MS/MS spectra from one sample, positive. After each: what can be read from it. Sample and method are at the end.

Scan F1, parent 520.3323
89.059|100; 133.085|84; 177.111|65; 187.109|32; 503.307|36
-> [M+NH4]+ of C22H46O12, probably undecaethylene glycol, OCCOCCOCCOCCOCCOCCOCCOCCOCCOCCOCCO. Class: Organooxygen compounds. (p = 0.89). tR 3.7 min.
Annotated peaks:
  89.059: C4H9O2+ (piece *CCOCCO)
  133.085: C6H13O3+ (piece *CCOCCOCCO)
  503.307: C22H47O12+
Structure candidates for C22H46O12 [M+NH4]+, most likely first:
  undecaethylene glycol, OCCOCCOCCOCCOCCOCCOCCOCCOCCOCCOCCO: 89%
  other: 11%

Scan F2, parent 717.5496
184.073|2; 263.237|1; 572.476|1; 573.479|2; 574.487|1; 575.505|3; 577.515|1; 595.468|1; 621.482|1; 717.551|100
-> Ranked ion formulas (unconfirmed): C39H78N2O7P+ 0.15. tR 10.1 min.

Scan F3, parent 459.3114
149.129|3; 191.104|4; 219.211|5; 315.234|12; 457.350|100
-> Tentative composition C28H43O5+. This ion alone may not settle the call. Some main peaks are unassigned, so the spectrum may be mixed. tR 8.5 min.

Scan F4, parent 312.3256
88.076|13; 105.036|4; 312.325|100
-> Tentative composition C20H42NO+. (p = 0.74). tR 9.4 min.
Annotated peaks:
  88.076: C4H10NO+
  312.325: precursor

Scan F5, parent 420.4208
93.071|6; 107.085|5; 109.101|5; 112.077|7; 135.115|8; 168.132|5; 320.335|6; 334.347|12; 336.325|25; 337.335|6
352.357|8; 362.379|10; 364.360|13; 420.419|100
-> Neutral losses: C5H8 to 352.357. By mass alone: 109.101 C8H13+, 107.085 C8H11+. tR 10.7 min.

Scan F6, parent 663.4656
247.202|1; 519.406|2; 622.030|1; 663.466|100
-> Ion C33H68NaO11+, likely [M+Na]+ of C33H68O11; structure open. This ion alone may not settle the call. (p = 0.85). tR 8.1 min.
Annotated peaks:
  519.406: C32H55O5+
  663.466: precursor

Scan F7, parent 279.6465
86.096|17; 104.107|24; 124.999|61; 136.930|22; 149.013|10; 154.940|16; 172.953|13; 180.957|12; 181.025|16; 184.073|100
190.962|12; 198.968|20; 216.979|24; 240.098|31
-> No confident match or formula. tR 6.7 min.

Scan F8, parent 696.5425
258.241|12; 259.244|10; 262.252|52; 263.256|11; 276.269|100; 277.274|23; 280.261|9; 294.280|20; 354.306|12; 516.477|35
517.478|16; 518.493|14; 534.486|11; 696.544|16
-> A weak lead: HexCer 34:3;O2, C40H73NO8, [M+H]+. (p = 0.56). tR 9.9 min.
Annotated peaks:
  258.241: C15H32NO2+
  262.252: C18H32N+
  276.269: C19H34N+
  294.280: C19H36NO+
  516.477: C34H62NO2+
  518.493: C34H64NO2+
  534.486: C34H64NO3+
  696.544: precursor

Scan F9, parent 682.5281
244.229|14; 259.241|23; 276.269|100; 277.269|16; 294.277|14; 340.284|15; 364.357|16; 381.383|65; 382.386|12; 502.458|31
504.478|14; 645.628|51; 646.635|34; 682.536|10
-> Tentative composition C39H72NO8+. This ion alone may not settle the call. (p = 0.59). tR 9.6 min.
Annotated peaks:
  259.241: C19H31+
  276.269: C19H34N+
  294.277: C19H36NO+
  340.284: C20H38NO3+
  364.357: C24H46NO+
  504.478: C33H62NO2+

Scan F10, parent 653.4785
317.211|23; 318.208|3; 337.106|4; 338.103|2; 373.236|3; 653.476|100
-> Tentative composition C39H66NaO6+. tR 10.6 min.
Annotated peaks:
  317.211: C20H29O3+
  653.476: precursor

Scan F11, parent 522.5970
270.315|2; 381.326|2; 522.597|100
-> Composition C36H76N+; not identified further. This scan alone may not settle the call. tR 9.6 min.

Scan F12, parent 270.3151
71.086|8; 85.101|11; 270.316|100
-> Composition C18H40N+; not identified further. Class: Organonitrogen compounds. (p = 1.00). tR 7.8 min.
Annotated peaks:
  71.086: C5H11+
  85.101: C6H13+
  270.316: precursor

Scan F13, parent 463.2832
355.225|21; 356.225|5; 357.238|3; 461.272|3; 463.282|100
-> Ion C28H40NaO4+, likely [M+Na]+ of C28H40O4; structure open. This scan alone may not settle the call. (p = 0.70). tR 9.0 min.
Annotated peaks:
  357.238: C21H34NaO3+
  463.282: precursor
Structure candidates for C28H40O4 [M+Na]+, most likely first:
  Jiangxienone, CC(C)C(C)C=CC(C)C1CCC2C(=CC(=O)OC3(C)CCC=CC3=O)C(=O)CCC21C: 30%
  other: 70%

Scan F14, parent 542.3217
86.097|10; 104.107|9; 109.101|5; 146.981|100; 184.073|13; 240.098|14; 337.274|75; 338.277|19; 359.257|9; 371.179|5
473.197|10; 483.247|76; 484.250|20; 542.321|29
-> Ion C26H50NNaO7P+, likely [M+Na]+ of C26H50NO7P; structure open. (p = 0.99). tR 6.7 min.
Annotated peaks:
  86.097: C5H12N+
  104.107: C5H14NO+
  109.101: C8H13+
  146.981: C2H5NaO4P+
  337.274: C21H37O3+
  483.247: C23H41NaO7P+

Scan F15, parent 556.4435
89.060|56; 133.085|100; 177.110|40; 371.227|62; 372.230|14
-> Composition C28H62NO9+; not identified further. This scan alone may not settle the call. tR 7.8 min.

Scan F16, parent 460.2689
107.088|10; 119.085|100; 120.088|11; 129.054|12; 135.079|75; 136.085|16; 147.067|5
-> Tentative composition C26H38NO6+. This scan alone may not settle the call. (p = 0.78). tR 6.3 min.
Annotated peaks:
  119.085: C9H11+
  129.054: C6H9O3+

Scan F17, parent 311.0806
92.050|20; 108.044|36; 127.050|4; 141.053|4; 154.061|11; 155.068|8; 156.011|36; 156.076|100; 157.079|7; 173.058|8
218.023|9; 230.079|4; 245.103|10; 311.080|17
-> [M+H]+ of C12H14N4O4S, probably Sulfadimethoxine, COc1cc(NS(=O)(=O)c2ccc(N)cc2)nc(OC)n1. Class: Benzene and substituted derivatives. (p = 0.79). tR 4.4 min.
Annotated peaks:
  92.050: C6H6N+ (piece *c1ccc(N)cc1)
  108.044: C6H6NO+
  154.061: C6H8N3O2+ (piece *Nc1cc(OC)nc(OC)n1)
  156.011: C6H6NO2S+ (piece *S(=O)(=O)c1ccc(N)cc1)
  156.076: C6H10N3O2+ (piece *Nc1cc(OC)nc(OC)n1)
  218.023: C6H8N3O4S+ (piece *S(=O)(=O)Nc1cc(OC)nc(OC)n1)
  245.103: C12H13N4O2+
  311.080: precursor
Structure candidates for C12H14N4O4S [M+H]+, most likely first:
  Sulfadimethoxine, COc1cc(NS(=O)(=O)c2ccc(N)cc2)nc(OC)n1: 79%
  sulphamoprine, COc1cc(OC)nc(NS(=O)(=O)c2ccc(N)cc2)n1: 9%
  Sulfadoxine, COc1ncnc(NS(=O)(=O)c2ccc(N)cc2)c1OC: 5%
  other: 7%

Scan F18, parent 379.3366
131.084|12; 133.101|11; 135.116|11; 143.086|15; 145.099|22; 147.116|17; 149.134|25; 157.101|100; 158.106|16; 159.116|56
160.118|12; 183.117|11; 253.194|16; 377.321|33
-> Ion C28H43+, likely [M+H-2H2O]+ of C28H46O2; structure open. Class: Steroids and steroid derivatives. (p = 0.75). tR 10.6 min.
Annotated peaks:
  133.101: C10H13+
  135.116: C10H15+
  143.086: C11H11+
  147.116: C11H15+
  157.101: C12H13+
  159.116: C12H15+
  183.117: C14H15+
  253.194: C19H25+

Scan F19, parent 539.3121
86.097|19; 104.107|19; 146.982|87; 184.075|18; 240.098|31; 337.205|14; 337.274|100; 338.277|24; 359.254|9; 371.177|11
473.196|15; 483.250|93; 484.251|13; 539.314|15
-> Neutral losses: C4H8 to 483.250. By mass alone: 104.107 C5H14NO+, 86.097 C5H12N+. Commonly read as 104.107 (choline), though other structures fit. tR 6.7 min.

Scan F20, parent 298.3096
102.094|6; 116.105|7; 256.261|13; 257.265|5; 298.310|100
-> Composition C19H40NO+; not identified further. This scan alone may not settle the call. tR 9.3 min.

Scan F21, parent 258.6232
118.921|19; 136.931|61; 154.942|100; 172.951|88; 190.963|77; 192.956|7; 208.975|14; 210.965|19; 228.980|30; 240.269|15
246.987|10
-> Likely inorganic or metal-containing ion. (p = 0.80). tR 6.8 min.

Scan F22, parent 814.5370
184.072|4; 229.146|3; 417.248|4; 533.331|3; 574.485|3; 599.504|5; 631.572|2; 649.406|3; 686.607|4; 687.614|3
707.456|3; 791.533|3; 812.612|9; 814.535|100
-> Tentative composition C47H77NO8P+. This scan alone may not settle the call. tR 10.6 min.

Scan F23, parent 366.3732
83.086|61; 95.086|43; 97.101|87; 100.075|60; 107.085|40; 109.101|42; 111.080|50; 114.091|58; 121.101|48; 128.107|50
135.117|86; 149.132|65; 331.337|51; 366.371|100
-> A weak lead: FA 24:1 amide, C24H47NO, [M+H]+. (p = 0.54). tR 10.3 min.
Annotated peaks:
  83.086: C6H11+
  95.086: C7H11+
  97.101: C7H13+
  100.075: C5H10NO+
  107.085: C8H11+
  109.101: C8H13+
  111.080: C7H11O+
  114.091: C6H12NO+
  121.101: C9H13+
  128.107: C7H14NO+
  135.117: C10H15+
  149.132: C11H17+
  331.337: C24H43+
  366.371: precursor

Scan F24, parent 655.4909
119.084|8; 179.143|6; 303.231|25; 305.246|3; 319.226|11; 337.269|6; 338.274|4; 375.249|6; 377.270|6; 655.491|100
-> Tentative composition C39H68NaO6+. (p = 0.70). tR 10.5 min.
Annotated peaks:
  179.143: C12H19O+
  319.226: C20H31O3+
  337.269: C19H38NaO3+
  375.249: C21H36NaO4+
  377.270: C23H37O4+
  655.491: precursor

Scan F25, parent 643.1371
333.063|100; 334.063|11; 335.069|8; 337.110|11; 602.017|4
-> Tentative composition C24H28N8NaO8S2+. (p = 0.79). tR 4.4 min.

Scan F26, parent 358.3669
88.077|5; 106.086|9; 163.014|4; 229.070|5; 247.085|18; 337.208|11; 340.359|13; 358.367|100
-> Composition C22H48NO2+; not identified further. This scan alone may not settle the call. tR 7.7 min.

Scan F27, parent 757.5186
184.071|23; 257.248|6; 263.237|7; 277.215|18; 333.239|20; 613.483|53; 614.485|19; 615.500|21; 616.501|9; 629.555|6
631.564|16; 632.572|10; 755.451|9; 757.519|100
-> Unassigned. tR 10.0 min.

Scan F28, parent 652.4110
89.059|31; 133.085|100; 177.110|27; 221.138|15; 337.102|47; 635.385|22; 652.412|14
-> [M+NH4]+ of C28H58O15; best candidate, uncertain: HO-PEG14-OH, OCCOCCOCCOCCOCCOCCOCCOCCOCCOCCOCCOCCOCCOCCO. (p = 0.59). tR 4.0 min.
Annotated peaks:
  89.059: C4H9O2+
  133.085: C6H13O3+
  221.138: C10H21O5+
  635.385: C28H59O15+
  652.412: precursor
Structure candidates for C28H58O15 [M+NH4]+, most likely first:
  HO-PEG14-OH, OCCOCCOCCOCCOCCOCCOCCOCCOCCOCCOCCOCCOCCOCCO: 59%
  other: 41%

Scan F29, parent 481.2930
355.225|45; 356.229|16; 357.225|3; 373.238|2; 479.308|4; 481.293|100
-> Ion C28H42NaO5+, likely [M+Na]+ of C28H42O5; structure open. (p = 0.79). tR 8.5 min.
Annotated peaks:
  373.238: C23H33O4+
  481.293: precursor
Structure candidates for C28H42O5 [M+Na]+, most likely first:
  Chaxine B, CC(C)C(C)C=CC(C)C1CCC2C(=CC(=O)OC3(C)CCC(O)CC3=O)C(=O)CCC21C: 30%
  CC(C)C(C)C=CC(C)C1CCC2C(=CC(=O)OC3CCC(C)(O)C(=O)C3)C(=O)CCC21C: 3%
  other: 67%

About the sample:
Source given for the study: food metagenome
Mass spectrometer: maXis
Method: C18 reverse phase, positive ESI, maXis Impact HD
Material: food
Project: GFOP - Food - Plate1-26;28
Keywords: Food, Global FoodOmics, GFOP, Beverage
Repository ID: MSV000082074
